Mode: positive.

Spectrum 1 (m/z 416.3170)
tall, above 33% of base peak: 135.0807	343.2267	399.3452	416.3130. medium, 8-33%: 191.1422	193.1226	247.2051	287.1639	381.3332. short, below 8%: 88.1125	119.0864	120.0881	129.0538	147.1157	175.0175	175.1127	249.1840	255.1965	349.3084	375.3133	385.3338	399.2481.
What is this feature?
Low-mass fragments fit 119.0864 C9H11+, 88.1125 C5H14N+. Formula: undetermined. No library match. tR 262 s.

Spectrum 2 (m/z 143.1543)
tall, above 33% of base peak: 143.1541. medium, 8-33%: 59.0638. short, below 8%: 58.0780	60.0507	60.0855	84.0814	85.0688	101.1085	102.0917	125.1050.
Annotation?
C8H19N2+; most likely C8H18N2 as [M+H]+. No structure assigned. tR 263 s.

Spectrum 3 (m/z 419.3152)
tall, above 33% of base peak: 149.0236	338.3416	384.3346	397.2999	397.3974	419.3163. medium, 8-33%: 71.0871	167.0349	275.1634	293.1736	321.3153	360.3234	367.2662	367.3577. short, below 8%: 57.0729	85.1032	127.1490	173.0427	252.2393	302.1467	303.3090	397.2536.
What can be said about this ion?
Ion formula C26H43O4+; adduct and structure open. tR 267 s.

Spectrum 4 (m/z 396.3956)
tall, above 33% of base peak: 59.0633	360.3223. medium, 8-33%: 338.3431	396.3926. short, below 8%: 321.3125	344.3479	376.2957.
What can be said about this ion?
Best ion formula, uncertain: C24H50N3O+. Another ion of the same compound would help confirm this. Much of the strong signal is not assigned to this ion. tR 268 s.

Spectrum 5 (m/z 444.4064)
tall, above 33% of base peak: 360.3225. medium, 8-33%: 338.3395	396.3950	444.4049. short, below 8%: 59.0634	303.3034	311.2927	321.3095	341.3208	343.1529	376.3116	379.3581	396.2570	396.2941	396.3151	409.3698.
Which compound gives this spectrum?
Best ion formula, uncertain: C26H54NO4+. This scan alone may not settle the call. (p = 0.59). tR 269 s.

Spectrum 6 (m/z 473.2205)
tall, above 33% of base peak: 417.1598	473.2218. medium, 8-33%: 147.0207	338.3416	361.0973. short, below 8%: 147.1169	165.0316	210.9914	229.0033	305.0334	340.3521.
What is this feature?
Losses from the precursor: C4H8 to 417.1598. Formula candidates: C23H39O6P2+ (84% of fragment height). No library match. tR 271 s.

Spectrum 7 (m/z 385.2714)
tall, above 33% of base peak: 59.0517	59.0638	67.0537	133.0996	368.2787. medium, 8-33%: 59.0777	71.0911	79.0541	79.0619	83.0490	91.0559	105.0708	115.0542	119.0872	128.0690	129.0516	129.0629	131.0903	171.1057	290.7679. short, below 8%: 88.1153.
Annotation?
Low-mass fragments fit 115.0542 C9H7+, 105.0708 C8H9+, 79.0541 C6H7+, 67.0537 C5H7+. Formula: undetermined. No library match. tR 273 s.

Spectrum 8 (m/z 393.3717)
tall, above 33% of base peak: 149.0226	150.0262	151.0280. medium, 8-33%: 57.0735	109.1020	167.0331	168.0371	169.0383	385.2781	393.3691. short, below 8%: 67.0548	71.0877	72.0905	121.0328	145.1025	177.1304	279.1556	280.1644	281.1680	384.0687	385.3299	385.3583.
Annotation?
Ion formula C26H49O2+; adduct and structure open. Another ion of the same compound would help confirm this. Much of the strong signal is not assigned to this ion. tR 273 s.

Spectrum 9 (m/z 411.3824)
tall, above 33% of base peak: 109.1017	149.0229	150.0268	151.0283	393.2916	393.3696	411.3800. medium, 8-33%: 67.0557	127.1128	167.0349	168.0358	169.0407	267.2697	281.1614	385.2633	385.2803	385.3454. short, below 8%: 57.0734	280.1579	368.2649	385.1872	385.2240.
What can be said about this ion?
Low-mass fragments fit 127.1128 C8H15O+, 109.1017 C8H13+. Formula: undetermined. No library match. tR 273 s.

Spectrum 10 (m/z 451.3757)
tall, above 33% of base peak: 451.3758 [C26H52NaO4+ precursor]. medium, 8-33%: 393.2970 [C22H42NaO4+ (loss of C4H10)]	393.3732	411.3836 [C26H51O3+ (loss of HNaO)]. short, below 8%: 59.0621	60.0659	149.0228	150.0271	151.0272	167.0327	168.0395	169.0416	267.2641	280.1605	281.1591	368.2608	385.1692	385.2729	385.3267	393.2217	393.2470	411.3387.
What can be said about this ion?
C26H52NaO4+; most likely C26H52O4 as [M+Na]+. No structure assigned. Another ion of the same compound would help confirm this. (p = 0.80). tR 273 s.

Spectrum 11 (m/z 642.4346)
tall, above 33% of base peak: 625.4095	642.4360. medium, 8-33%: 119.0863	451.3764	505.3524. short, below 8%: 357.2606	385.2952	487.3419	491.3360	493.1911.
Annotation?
Losses from the precursor: NH3 to 625.4095. Formula candidates: C38H60NO7+ (88% of fragment height). Assuming C38H60NO7+: fragment formulas: 625.4095 C38H57O7+, 505.3524 C30H49O6+, 491.3360 C29H47O6+, 451.3764 C28H51O4+, 385.2952 C22H41O5+, 119.0863 C9H11+. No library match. tR 274 s.

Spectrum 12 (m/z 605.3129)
tall, above 33% of base peak: 417.1593 [C19H31O6P2+]. medium, 8-33%: 427.2484	605.3145 [C33H51O6P2+ precursor]. short, below 8%: 229.0022	279.1116	361.0967	399.1433	419.3129	467.2474 [C25H41O4P2+].
What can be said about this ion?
Best ion formula, uncertain: C33H51O6P2+. This scan alone may not settle the call. (p = 0.72). tR 276 s.
Candidates for C33H50O6P2 [M+H]+, with the chance of each: 0.22 Bis (2,4-di-tert-butylphenyl) pentaerythritol diphosphite, CC(C)(C)c1ccc(OP2OCC3(CO2)COP(Oc2ccc(C(C)(C)C)cc2C(C)(C)C)OC3)c(C(C)(C)C)c1; 0.07 CC(C)(C)c1cccc(C(C)(C)C)c1OP1OCC2(CO1)COP(Oc1c(C(C)(C)C)cccc1C(C)(C)C)OC2; 0.05 CC(C)Cc1ccc(OP2OCC3(COP(Oc4ccc(C(C)(C)C)cc4CC(C)C)OC3)CO2)c(C(C)(C)C)c1; 0.66 not listed

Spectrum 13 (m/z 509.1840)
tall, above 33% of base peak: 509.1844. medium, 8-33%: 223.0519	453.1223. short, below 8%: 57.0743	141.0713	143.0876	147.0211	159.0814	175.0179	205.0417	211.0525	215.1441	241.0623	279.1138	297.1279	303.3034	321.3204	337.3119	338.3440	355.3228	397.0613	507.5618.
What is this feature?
Likely metal adduct ion. (p = 0.66). tR 281 s.

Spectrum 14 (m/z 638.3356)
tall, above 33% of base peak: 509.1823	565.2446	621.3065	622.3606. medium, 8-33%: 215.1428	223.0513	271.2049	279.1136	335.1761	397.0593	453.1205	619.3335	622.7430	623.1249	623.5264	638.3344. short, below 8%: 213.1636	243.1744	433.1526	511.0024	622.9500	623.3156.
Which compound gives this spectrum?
Best ion formula, uncertain: C33H54NO7P2+. Another ion of the same compound would help confirm this. tR 281 s.

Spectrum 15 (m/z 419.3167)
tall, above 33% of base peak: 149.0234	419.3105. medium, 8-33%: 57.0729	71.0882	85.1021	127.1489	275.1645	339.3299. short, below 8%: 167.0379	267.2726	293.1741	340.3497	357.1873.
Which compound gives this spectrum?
Low-mass fragments fit 127.1489 C9H19+, 85.1021 C6H13+. Formula: undetermined. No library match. tR 291 s.

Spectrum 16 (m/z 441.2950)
tall, above 33% of base peak: 149.0231 [C8H5O3+]	419.3135	441.2981 [C26H42NaO4+ precursor]. medium, 8-33%: 275.1623 [C15H24NaO3+]	293.1736	339.3317. short, below 8%: 167.0344	191.0699	339.1817	340.3500	419.2112	419.3694.
What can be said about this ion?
Best ion formula, uncertain: C26H42NaO4+. (p = 0.51). tR 292 s.
Candidates for C26H42O4 [M+Na]+, with the chance of each: 0.08 dinonyl benzene-1,4-dicarboxylate, CCCCCCCCCOC(=O)c1ccc(C(=O)OCCCCCCCCC)cc1; 0.06 Diisononyl phthalate, CC(C)CCCCCCOC(=O)c1ccccc1C(=O)OCCCCCCC(C)C; 0.86 not listed

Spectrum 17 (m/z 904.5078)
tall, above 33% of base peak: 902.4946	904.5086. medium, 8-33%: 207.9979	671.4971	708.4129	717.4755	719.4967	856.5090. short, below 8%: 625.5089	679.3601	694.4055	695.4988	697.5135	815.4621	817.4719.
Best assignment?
Ion formula C50H76NNaO10P+; adduct and structure open. Another ion of the same compound would help confirm this. tR 293 s.

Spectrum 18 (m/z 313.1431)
tall, above 33% of base peak: 91.0555	149.0230 [C8H5O3+]. medium, 8-33%: 205.0852 [C12H13O3+]	251.1885. short, below 8%: 59.0603	65.0395	121.0266	163.0734	177.0635	181.0079	205.1057	251.0490	251.1346.
What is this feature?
[M+H]+ of C19H20O4; probably Benzyl butyl phthalate, CCCCOC(=O)c1ccccc1C(=O)OCc1ccccc1 or a near isomer. This scan alone may not settle the call. (p = 0.73). tR 296 s.
Candidates for C19H20O4 [M+H]+, with the chance of each: 0.35 Benzyl butyl phthalate, CCCCOC(=O)c1ccccc1C(=O)OCc1ccccc1; 0.65 not listed

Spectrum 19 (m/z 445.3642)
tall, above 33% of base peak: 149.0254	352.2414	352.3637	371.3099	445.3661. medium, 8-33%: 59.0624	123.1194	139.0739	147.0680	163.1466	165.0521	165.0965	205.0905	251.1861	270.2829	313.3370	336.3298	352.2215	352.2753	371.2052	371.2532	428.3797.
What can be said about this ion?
Formula: undetermined. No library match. tR 297 s.

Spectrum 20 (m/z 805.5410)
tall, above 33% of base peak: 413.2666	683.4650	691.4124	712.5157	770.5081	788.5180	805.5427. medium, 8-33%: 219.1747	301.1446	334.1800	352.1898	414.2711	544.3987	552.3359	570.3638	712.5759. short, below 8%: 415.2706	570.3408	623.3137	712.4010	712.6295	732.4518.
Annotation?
Losses from the precursor: NH3 to 788.5180, H2O + NH3 to 770.5081. Formula: undetermined. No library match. tR 298 s.

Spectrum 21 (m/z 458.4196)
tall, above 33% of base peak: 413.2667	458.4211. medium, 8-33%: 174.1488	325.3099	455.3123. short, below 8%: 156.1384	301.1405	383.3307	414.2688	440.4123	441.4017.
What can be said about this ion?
Best ion formula, uncertain: C27H56NO4+. tR 302 s.

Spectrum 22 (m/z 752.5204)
tall, above 33% of base peak: 458.4203 [C27H56NO4+]. medium, 8-33%: 132.1387 [C7H18NO+]	174.1497 [C9H20NO2+]	325.3110 [C21H41O2+]	413.2654 [C19H42O7P+]	752.5272 [C42H75NO8P+ precursor]. short, below 8%: 156.1377	184.0735 [C5H15NO4P+]	455.3155.
What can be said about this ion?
Best ion formula, uncertain: C42H75NO8P+. (p = 0.66). tR 302 s.

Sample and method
Run type: pooled QC
Method: QTOF positive mode
Study: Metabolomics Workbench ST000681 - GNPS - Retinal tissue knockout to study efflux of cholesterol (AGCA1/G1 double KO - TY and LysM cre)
